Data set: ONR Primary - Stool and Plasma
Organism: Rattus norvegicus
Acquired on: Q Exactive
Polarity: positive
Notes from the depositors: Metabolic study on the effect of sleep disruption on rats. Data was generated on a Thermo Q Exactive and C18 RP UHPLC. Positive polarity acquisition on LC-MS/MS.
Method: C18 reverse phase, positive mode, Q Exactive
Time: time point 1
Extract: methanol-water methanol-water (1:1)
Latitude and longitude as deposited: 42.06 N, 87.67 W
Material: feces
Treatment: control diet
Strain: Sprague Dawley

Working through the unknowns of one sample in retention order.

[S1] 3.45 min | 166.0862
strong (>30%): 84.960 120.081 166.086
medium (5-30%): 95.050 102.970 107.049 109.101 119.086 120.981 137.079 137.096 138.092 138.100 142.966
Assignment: Ion C9H12NO2+, likely [M+H]+ of C9H11NO2; structure open.

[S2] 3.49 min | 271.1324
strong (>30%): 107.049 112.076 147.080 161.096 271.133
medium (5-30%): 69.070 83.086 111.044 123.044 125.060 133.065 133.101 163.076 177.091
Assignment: Ion C17H19O3+, likely [M+H]+ of C17H18O3; structure open. Confidence 0.79.
Peak formulas, by exact mass: m/z 69.070 C5H9+; m/z 83.086 C6H11+; m/z 107.049 C7H7O+; m/z 111.044 C6H7O2+; m/z 123.044 C7H7O2+; m/z 125.060 C7H9O2+; m/z 133.065 C9H9O+; m/z 133.101 C10H13+; m/z 147.080 C10H11O+; m/z 161.096 C11H13O+; m/z 163.076 C10H11O2+; m/z 177.091 C11H13O2+ loss of C6H6O; m/z 271.133 C17H19O3+ precursor

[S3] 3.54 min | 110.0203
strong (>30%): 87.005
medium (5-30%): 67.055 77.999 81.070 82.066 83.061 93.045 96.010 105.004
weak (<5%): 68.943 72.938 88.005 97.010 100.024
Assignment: Probably not a sample metabolite as such: magnesium adduct ion, MgC2H4N3O+. A better scan would help confirm this. Confidence 0.90.

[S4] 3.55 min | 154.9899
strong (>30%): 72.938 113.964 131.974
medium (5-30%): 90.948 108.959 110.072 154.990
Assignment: Reads as inorganic or metal-containing ion. Confidence 0.80.

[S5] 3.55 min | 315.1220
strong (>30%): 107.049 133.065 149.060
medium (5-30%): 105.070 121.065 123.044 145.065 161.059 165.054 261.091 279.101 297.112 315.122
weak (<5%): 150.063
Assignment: [M+H]+ of C18H18O5; a weak lead is 6-Hydroxyenterolactone, O=C1OCC(Cc2cccc(O)c2)C1Cc1cc(O)ccc1O or something close to it. Likely class: Furanoid lignans. Confidence 0.52.
Possible structures for C18H18O5 [M+H]+ (probability): 5-Hydroxyenterolactone, O=C1OCC(Cc2cccc(O)c2)C1Cc1cc(O)cc(O)c1 26%; 4'-Hydroxyenterolactone, O=C1OCC(Cc2ccc(O)c(O)c2)C1Cc1cccc(O)c1 10%; 4-Hydroxyenterolactone, O=C1OCC(Cc2cccc(O)c2)C1Cc1ccc(O)c(O)c1 8%; 6'-Hydroxyenterolactone, O=C1OCC(Cc2cc(O)ccc2O)C1Cc1cccc(O)c1 4%; 6-Hydroxyenterolactone, O=C1OCC(Cc2cccc(O)c2)C1Cc1cc(O)ccc1O 4%; none of these 48%
Peak formulas, by exact mass: m/z 105.070 C8H9+; m/z 107.049 C7H7O+; m/z 121.065 C8H9O+; m/z 123.044 C7H7O2+; m/z 133.065 C9H9O+; m/z 145.065 C10H9O+; m/z 149.060 C9H9O2+; m/z 161.059 C10H9O2+; m/z 165.054 C9H9O3+; m/z 261.091 C18H13O2+ loss of 3 H2O; m/z 279.101 C18H15O3+ loss of 2 H2O; m/z 297.112 C18H17O4+ loss of H2O; m/z 315.122 C18H19O5+ precursor

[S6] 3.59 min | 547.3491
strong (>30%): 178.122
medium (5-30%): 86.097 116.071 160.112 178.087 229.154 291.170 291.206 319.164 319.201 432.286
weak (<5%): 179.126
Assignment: Small ions: 160.112 C11H14N+, 116.071 C5H10NO2+, 86.097 C5H12N+.

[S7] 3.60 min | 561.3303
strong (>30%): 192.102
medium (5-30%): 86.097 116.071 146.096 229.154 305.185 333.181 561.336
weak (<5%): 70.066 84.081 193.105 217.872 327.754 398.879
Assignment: Ion formula probably C29H45N4O7+. Confidence 0.62.
Peak formulas, by exact mass: m/z 86.097 C5H12N+; m/z 116.071 C5H10NO2+; m/z 146.096 C10H12N+; m/z 192.102 C11H14NO2+; m/z 305.185 C17H25N2O3+; m/z 333.181 C18H25N2O4+

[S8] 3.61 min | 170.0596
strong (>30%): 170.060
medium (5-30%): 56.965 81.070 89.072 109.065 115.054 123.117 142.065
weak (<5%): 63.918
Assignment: Composition C11H8NO+; not identified further.

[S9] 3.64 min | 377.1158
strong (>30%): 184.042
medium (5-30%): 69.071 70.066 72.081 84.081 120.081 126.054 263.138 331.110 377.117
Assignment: Formula candidates: C18H21N2O5S+ (score 0.90, explains 84%). The first would be C18H20N2O5S as [M+H]+. Under C18H21N2O5S+: assigned ions: 263.138 C14H19N2O3+, 184.042 C8H10NO2S+, 126.054 C6H8NO2+, 120.081 C8H10N+, 84.081 C5H10N+, 72.081 C4H10N+, 70.066 C4H8N+, 69.071 C5H9+.

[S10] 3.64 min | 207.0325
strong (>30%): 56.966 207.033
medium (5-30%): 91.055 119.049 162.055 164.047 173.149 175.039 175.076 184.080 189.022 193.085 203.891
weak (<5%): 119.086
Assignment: Probably not a sample metabolite as such: calcium adduct ion, CaC6H14NO2Cl+. Confidence 0.55.

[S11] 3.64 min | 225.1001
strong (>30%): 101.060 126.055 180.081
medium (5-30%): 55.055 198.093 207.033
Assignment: Small ions: 126.055 C6H8NO2+, 101.060 C5H9O2+.

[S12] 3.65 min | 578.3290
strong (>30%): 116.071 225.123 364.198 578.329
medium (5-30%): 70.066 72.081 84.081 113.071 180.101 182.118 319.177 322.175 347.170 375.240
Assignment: Small ions: 116.071 C5H10NO2+, 113.071 C5H9N2O+, 84.081 C5H10N+, 72.081 C4H10N+, 70.066 C4H8N+. Commonly read as 70.066 (proline immonium), though other structures fit.

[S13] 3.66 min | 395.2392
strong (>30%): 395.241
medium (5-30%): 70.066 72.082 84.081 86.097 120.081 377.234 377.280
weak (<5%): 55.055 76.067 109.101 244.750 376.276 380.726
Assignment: Small ions: 120.081 C8H10N+, 109.101 C8H13+, 86.097 C5H12N+, 84.081 C5H10N+, 70.066 C4H8N+, 55.055 C4H7+. Commonly read as 120.081 (phenylalanine immonium), 86.097 (leucine or isoleucine immonium), 84.081 (lysine or pipecolate immonium), though other structures fit.

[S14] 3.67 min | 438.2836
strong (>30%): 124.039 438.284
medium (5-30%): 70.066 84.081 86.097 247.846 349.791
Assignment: Formula candidates: C24H40NO6+ (score 0.65, explains 81%). Small ions: 124.039 C6H6NO2+, 86.097 C5H12N+, 84.081 C5H10N+, 70.066 C4H8N+. Commonly read as 84.081 (lysine or pipecolate immonium), though other structures fit.

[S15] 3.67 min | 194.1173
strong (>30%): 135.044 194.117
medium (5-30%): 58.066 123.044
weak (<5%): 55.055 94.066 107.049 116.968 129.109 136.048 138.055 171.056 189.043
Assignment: [M]+ of C11H16NO2; best candidate, uncertain: (4-carboxyphenyl)methyl-trimethylazanium, C[N+](C)(C)Cc1ccc(C(=O)O)cc1. Confidence 0.55.
Possible structures for C11H16NO2 [M]+ (probability): (4-carboxyphenyl)methyl-trimethylazanium, C[N+](C)(C)Cc1ccc(C(=O)O)cc1 55%; (3-carboxyphenyl)methyl-trimethylazanium, C[N+](C)(C)Cc1cccc(C(=O)O)c1 6%; none of these 39%
Peak formulas, by exact mass: m/z 55.055 C4H7+; m/z 58.066 C3H8N+; m/z 94.066 C6H8N+; m/z 107.049 C7H7O+ loss of C4H9NO; m/z 123.044 C7H7O2+ loss of C4H9N; m/z 135.044 C8H7O2+ loss of C3H9N; m/z 138.055 C7H8NO2+ loss of C4H8; m/z 194.117 C11H16NO2+ precursor
